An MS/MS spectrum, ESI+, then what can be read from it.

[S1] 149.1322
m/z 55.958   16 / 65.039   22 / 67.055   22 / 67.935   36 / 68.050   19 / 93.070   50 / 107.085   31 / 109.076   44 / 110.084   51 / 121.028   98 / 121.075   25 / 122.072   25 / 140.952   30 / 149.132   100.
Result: Ion formula C11H17+; adduct and structure open. A better scan would help confirm this. Observed at 503 s.

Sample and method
Source: Mus musculus
Instrument: Q Exactive
Preparation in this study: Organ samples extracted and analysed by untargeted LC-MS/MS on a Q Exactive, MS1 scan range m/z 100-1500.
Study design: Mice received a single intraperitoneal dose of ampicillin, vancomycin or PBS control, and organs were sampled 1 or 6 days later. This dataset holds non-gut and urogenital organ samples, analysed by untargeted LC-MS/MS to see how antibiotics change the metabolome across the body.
Sex: female
Material: blood
Data set: ABX 3D Mouse Plates 22-28
Tags: 3DMouse
